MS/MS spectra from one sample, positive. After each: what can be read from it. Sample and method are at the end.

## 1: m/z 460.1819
97.028:4 103.054:2 120.081:100[C8H10N+] 131.049:4 132.081:6[C9H10N+] 147.076:2 149.060:3 166.086:87[C9H12NO2+] 178.086:4[C10H12NO2+] 198.091:3 244.097:7[C14H14NO3+] 246.112:4 264.123:13[C14H18NO4+] 280.118:2 292.118:37[C15H18NO5+] 310.128:60[C15H20NO6+] 442.171:8[C20H28NO10+ (H2O lost)]
What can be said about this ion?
C20H30NO11+; most likely C20H29NO11 as [M+H]+. No structure assigned. Class: Carboxylic acids and derivatives. Confidence 0.90. RT = 36 s

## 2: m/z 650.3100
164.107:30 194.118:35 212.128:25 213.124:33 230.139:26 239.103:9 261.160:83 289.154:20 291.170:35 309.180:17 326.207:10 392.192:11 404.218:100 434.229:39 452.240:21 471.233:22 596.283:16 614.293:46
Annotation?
Tentative formulas, best first: C28H48N3O14+, score 0.16. Losses from the precursor: C12H20O10 to 326.207. RT = 89 s

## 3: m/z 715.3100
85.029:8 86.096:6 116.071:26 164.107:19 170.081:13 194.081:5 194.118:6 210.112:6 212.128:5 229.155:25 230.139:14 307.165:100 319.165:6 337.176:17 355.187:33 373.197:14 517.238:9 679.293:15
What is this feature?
Losses from the precursor: 2 H2O to 679.293. By mass alone: 116.071 C5H10NO2+, 86.096 C5H12N+, 85.029 C4H5O2+. RT = 90 s

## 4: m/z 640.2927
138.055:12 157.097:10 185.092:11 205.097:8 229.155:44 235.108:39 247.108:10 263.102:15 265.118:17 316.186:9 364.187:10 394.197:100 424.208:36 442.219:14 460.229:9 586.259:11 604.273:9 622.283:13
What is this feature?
Tentative formulas, best first: C26H46N3O15+, score 0.10. Losses from the precursor: H2O to 622.283, 3 H2O to 586.259. RT = 91 s

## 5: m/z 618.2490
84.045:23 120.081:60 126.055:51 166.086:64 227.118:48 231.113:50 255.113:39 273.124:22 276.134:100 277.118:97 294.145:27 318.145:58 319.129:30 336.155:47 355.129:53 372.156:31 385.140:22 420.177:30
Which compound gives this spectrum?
Losses from the precursor: C12H20O10 to 294.145. By mass alone: 120.081 C8H10N+, 84.045 C4H6NO+. RT = 94 s

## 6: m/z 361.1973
86.096:13[C5H12N+] 116.071:21[C5H10NO2+] 144.066:8[C6H10NO3+] 161.092:6[C6H13N2O3+] 164.034:5[C8H6NO3+] 164.107:30[C10H14NO+] 166.123:9[C10H16NO+] 170.081:7[C8H12NO3+] 182.117:12[C10H16NO2+] 194.081:8[C10H12NO3+] 200.128:100[C10H18NO3+] 210.112:8[C11H16NO3+] 218.139:11[C10H20NO4+] 229.155:14[C11H21N2O3+] 307.164:80[C16H23N2O4+ (3 H2O lost)] 325.175:57[C16H25N2O5+ (2 H2O lost)] 343.187:20[C16H27N2O6+ (H2O lost)] 361.198:6[C16H29N2O7+ precursor]
What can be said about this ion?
C16H29N2O7+; most likely C16H28N2O7 as [M+H]+. No structure assigned. Class: Carboxylic acids and derivatives. Confidence 0.78. RT = 95 s

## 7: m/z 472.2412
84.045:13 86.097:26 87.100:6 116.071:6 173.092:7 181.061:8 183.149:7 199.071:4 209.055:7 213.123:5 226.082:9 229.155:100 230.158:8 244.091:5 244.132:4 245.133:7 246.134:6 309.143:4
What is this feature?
By mass alone: 116.071 C5H10NO2+, 86.097 C5H12N+, 84.045 C4H6NO+. RT = 103 s

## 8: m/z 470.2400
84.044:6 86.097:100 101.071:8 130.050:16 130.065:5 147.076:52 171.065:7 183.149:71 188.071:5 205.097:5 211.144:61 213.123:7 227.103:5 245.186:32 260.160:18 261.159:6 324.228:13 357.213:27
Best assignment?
By mass alone: 130.065 C9H8N+, 130.050 C5H8NO3+, 101.071 C4H9N2O+, 86.097 C5H12N+, 84.044 C4H6NO+. RT = 119 s

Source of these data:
Species: Zea mays, Bacillus subtilis
Mass spectrometer: Q-Exactive
Preparation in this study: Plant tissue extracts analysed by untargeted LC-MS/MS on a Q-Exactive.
Material: seed
Time: time point T3
Study: Corn Time Laps II
Accession: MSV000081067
